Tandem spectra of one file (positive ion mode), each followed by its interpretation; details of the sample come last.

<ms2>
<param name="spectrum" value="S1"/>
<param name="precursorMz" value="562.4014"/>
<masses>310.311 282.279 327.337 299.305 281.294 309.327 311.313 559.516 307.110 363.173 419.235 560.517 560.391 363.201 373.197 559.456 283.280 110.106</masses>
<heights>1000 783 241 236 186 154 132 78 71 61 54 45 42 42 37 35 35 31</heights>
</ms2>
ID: Assigned ions: 310.311 C20H40NO+, 282.279 C18H36NO+. Best ion formula, uncertain: C33H57NO4P+. Retention time: 623 s.
Ranked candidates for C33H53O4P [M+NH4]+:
bis(2,4-ditert-butylphenyl) pentyl phosphate, CCCCCOP(=O)(Oc1ccc(C(C)(C)C)cc1C(C)(C)C)Oc1ccc(C(C)(C)C)cc1C(C)(C)C (0.12)
not listed (0.88)

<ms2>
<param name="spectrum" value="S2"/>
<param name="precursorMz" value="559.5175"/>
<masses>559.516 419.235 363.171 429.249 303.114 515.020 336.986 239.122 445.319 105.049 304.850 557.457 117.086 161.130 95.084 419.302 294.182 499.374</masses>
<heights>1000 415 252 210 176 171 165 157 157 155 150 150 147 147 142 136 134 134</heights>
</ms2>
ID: Best ion formula, uncertain: C34H68N2NaO2+. Another ion of the same compound would help confirm this. Some main peaks are unassigned, so the spectrum may be mixed. Retention time: 624 s.

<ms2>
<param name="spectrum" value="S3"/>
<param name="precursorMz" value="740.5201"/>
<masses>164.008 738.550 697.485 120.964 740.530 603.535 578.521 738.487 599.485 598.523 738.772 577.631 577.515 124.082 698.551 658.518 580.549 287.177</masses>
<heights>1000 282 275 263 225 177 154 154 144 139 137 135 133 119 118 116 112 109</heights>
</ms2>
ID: Fragments: 603.535 C37H72NaO4+, 164.008 C2H8NNaO4P+. A weak lead: PE 34:1, C39H76NO8P, [M+Na]+. Retention time: 649 s.

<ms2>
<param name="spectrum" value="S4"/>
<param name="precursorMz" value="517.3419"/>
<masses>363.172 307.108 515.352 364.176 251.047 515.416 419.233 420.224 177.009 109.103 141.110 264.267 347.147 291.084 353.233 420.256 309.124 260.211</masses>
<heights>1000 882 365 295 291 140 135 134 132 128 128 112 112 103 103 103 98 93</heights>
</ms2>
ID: Likely formula C31H49O4P ([M+H]+, ion C31H50O4P+). Likely class: Organic phosphoric acids and derivatives. This scan alone may not settle the call. Retention time: 620 s.
Ranked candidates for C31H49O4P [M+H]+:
CC(C)OP(=O)(Oc1ccc(C(C)(C)C)cc1C(C)(C)C)Oc1ccc(C(C)(C)C)cc1C(C)(C)C (in silico) (0.13)
CCCOP(=O)(Oc1ccc(C(C)(C)C)cc1C(C)(C)C)Oc1ccc(C(C)(C)C)cc1C(C)(C)C (in silico) (0.06)
not listed (0.81)

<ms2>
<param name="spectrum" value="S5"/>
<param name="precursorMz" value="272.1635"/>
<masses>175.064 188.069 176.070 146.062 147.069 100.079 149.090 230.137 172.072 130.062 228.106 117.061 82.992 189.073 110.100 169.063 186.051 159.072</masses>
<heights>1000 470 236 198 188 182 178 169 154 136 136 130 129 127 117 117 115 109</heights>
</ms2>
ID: Likely formula C17H21NO2 ([M+H]+, ion C17H22NO2+). Some main peaks are unassigned, so the spectrum may be mixed. Retention time: 663 s.

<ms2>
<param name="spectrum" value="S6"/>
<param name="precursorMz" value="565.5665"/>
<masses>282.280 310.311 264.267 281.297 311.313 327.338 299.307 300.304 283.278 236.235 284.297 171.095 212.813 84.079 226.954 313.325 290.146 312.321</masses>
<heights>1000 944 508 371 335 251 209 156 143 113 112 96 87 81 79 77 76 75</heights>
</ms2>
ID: Peaks explained: 310.311 C20H40NO+, 282.280 C18H36NO+, 281.297 C18H37N2+, 264.267 C18H34N+. Best ion formula, uncertain: C36H73N2O2+. Retention time: 648 s.
Ranked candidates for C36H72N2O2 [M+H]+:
N-[2-(hexadecanoylamino)ethyl]octadecanamide, CCCCCCCCCCCCCCCCCC(=O)NCCNC(=O)CCCCCCCCCCCCCCC (0.29)
N-[4-(hexadecanoylamino)butyl]hexadecanamide, CCCCCCCCCCCCCCCC(=O)NCCCCNC(=O)CCCCCCCCCCCCCCC (0.09)
not listed (0.62)

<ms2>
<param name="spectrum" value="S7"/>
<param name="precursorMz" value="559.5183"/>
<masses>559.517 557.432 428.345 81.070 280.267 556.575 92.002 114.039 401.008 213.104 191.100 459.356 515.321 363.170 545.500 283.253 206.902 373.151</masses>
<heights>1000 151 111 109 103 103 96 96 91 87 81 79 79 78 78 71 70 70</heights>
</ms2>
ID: Best ion formula, uncertain: C34H68N2NaO2+. Another ion of the same compound would help confirm this. Retention time: 665 s.

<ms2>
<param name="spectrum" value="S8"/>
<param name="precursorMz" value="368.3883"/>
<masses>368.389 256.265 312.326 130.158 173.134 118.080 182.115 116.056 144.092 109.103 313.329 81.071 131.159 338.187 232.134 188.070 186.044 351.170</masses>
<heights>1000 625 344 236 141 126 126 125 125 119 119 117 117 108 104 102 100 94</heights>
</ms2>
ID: Neutral losses: C4H8 to 312.326. Fragments: 312.326 C20H42NO+, 256.265 C16H34NO+, 130.158 C8H20N+. Best ion formula, uncertain: C24H50NO+. Retention time: 662 s.

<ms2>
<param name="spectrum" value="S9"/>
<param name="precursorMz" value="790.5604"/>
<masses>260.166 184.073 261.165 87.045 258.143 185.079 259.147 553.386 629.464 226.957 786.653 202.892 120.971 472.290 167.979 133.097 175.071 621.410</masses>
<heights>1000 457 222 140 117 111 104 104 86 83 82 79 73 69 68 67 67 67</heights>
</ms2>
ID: Assigned ions: 261.165 C20H21+, 260.166 C16H22NO2+, 184.073 C5H15NO4P+. A weak lead: PC 34:2;O2, C42H80NO10P, [M+H]+. Retention time: 657 s.

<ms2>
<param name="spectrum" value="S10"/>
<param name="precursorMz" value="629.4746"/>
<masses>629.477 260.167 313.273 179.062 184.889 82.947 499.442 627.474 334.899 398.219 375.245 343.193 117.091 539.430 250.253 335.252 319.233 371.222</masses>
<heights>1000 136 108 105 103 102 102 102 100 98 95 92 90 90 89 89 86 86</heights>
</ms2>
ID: Best ion formula, uncertain: C37H66NaO6+. This scan alone may not settle the call. Retention time: 672 s.

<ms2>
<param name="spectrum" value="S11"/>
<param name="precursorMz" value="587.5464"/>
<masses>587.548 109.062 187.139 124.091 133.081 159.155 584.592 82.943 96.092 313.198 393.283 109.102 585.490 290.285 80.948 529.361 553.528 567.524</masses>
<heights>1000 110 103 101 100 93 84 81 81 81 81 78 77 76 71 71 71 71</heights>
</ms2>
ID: Best ion formula, uncertain: C36H72N2NaO2+. Another ion of the same compound would help confirm this. Retention time: 658 s.

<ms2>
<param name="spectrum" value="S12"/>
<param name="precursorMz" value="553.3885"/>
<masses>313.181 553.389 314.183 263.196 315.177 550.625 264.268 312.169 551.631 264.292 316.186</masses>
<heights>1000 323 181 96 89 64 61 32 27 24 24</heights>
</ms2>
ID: Fragments: 313.181 C15H30NaO3S+, 263.196 C15H28NaO2+. Best ion formula, uncertain: C30H58NaO5S+. Retention time: 654 s.
Ranked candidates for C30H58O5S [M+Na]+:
Didodecyl 3,3'-sulphinylbispropionate, CCCCCCCCCCCCOC(=O)CC[S+]([O-])CCC(=O)OCCCCCCCCCCCC (0.37)
not listed (0.63)

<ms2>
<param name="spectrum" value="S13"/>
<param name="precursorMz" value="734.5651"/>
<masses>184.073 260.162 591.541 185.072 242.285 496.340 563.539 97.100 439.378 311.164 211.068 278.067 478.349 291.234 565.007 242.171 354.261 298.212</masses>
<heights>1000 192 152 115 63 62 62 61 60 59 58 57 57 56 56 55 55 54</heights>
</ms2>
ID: Fragment formulas: 563.539 C37H71O3+, 496.340 C24H51NO7P+, 439.378 C27H51O4+, 242.285 C16H36N+, 184.073 C5H15NO4P+, 97.100 C7H13+. A weak lead: PC 32:0, C40H80NO8P, [M+H]+. Retention time: 625 s.

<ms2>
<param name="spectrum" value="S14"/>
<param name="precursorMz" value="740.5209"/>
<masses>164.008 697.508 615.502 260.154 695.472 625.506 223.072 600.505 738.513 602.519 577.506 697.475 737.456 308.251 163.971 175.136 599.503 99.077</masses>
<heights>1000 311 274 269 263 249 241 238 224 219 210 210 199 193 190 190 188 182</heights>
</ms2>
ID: Neutral losses: C2H8NO4P to 599.503. Best ion formula, uncertain: C39H76NNaO8P+. This scan alone may not settle the call. Retention time: 678 s.

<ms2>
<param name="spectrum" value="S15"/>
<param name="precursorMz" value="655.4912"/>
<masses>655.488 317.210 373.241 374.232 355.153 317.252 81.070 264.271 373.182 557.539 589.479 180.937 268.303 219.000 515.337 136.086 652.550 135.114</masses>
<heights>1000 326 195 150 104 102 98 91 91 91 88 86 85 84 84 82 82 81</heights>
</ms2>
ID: Best ion formula, uncertain: C39H68NaO6+. This spectrum alone may not be enough to confirm it. Retention time: 679 s.

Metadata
Species named by the depositors: Homo sapiens
MS platform: maXis
Preparation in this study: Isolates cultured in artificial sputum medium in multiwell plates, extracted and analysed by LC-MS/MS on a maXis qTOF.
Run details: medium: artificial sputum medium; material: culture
Data set: CF Strains ASM Media
Keywords: Cystic Fibrosis, isolates, pathogen
Accession: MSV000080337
